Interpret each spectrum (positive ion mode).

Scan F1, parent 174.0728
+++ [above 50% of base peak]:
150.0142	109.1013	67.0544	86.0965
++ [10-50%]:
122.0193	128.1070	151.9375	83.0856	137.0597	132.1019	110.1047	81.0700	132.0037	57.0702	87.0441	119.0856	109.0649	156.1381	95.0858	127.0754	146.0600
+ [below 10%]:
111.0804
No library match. No formula scored well. Low-mass fragments fit 127.0754 C7H11O2+, 111.0804 C7H11O+, 109.1013 C8H13+, 95.0858 C7H11+. Observed at 2.4 min.

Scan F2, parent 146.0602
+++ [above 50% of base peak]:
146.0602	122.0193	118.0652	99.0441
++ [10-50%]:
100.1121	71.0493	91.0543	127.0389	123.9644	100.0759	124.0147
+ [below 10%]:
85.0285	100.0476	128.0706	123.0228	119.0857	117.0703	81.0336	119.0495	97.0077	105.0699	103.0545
Composition C9H8NO+; not identified further. A better scan would help confirm this. Much of the strong signal is not assigned to this ion. Observed at 2.4 min.

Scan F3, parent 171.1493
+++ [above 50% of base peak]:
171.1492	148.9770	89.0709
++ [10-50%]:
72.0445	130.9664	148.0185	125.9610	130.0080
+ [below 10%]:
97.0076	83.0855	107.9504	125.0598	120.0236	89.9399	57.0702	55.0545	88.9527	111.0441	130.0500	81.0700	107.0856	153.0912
Best ion formula, uncertain: C9H19N2O+. Observed at 2.4 min.

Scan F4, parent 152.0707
+++ [above 50% of base peak]:
110.0601 [C6H8NO+ (loss of C2H2O)]
++ [10-50%]:
152.0704 [C8H10NO2+ precursor]	111.0441 [C6H7O2+ (loss of C2H3N)]	88.0231	87.0041	107.0856
+ [below 10%]:
88.0043	111.9683	125.0598 [C7H9O2+ (loss of HCN)]	135.0804	83.0492 [C5H7O+ (loss of C3H3NO)]	111.0804	79.0543 [C6H7+ (loss of C2H3NO2)]	97.0284 [C5H5O2+ (loss of C3H5N)]	93.0699 [C7H9+ (loss of CHNO2)]	129.9790	97.0096	67.0544 [C5H7+ (loss of C3H3NO2)]	107.0492 [C7H7O+ (loss of CH3NO)]	108.0388	125.0961	81.0699 [C6H9+ (loss of C2HNO2)]
Ion C8H10NO2+, likely [M+H]+ of C8H9NO2; structure open. Confidence 0.83. Observed at 2.4 min.
Ranked candidates for C8H9NO2 [M+H]+: Acetaminophen, CC(=O)Nc1ccc(O)cc1 (0.36) | 3-Acetamidophenol, CC(=O)Nc1cccc(O)c1 (0.05) | other (0.59)

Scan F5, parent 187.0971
+++ [above 50% of base peak]:
57.0702 [C4H9+]	102.0914	102.0551	85.0284 [C4H5O2+]
++ [10-50%]:
123.0805 [C8H11O+ (loss of CH2O2 + H2O)]	88.0216	81.0699 [C6H9+]	85.0649 [C5H9O+]	95.0856 [C7H11+ (loss of C2H4O4)]
+ [below 10%]:
181.9508	58.0736	151.0753 [C9H11O2+ (loss of 2 H2O)]	103.0948	163.9405	164.9831	103.0583	55.9348	123.1167	141.0911 [C8H13O2+ (loss of CH2O2)]	123.9454	169.0866 [C9H13O3+ (loss of H2O)]	146.9614
Best ion formula, uncertain: C9H15O4+. Confidence 0.61. Observed at 2.4 min.

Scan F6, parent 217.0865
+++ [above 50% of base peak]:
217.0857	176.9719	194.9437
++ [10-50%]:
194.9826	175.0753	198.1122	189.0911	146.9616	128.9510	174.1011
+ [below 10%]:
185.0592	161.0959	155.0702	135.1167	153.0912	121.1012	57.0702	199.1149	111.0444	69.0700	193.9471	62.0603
Best ion formula, uncertain: C13H13O3+. Another ion of the same compound would help confirm this. Observed at 2.5 min.

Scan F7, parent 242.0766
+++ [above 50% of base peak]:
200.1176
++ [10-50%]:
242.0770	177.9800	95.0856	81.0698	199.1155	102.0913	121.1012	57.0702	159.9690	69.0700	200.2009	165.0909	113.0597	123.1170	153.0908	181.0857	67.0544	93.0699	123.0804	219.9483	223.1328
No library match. No formula scored well. Low-mass fragments fit 113.0597 C6H9O2+, 57.0702 C4H9+. Observed at 2.5 min.

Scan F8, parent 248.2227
+++ [above 50% of base peak]:
106.0863 [C4H12NO2+]	208.0945
++ [10-50%]:
124.0734	248.2223 [C13H30NO3+ precursor]	144.0808
+ [below 10%]:
224.9277	88.0759 [C4H10NO+]	203.1185	57.0702 [C4H9+]	107.0102	207.0988	81.0699 [C6H9+]	95.0857 [C7H11+]	121.1010	221.0808	109.1013	133.1010
Ion C13H30NO3+, likely [M+H]+ of C13H29NO3; structure open. Likely class: Organonitrogen compounds. A better scan would help confirm this. Confidence 0.72. Observed at 2.5 min.

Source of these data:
Species: Alternaria
Acquired on: Q Exactive
Time: 3 weeks
Extract: ethyl acetate
Material: fungal culture extract
Method: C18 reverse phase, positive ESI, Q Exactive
Study: Chemical and Genetic Fungal Diversity
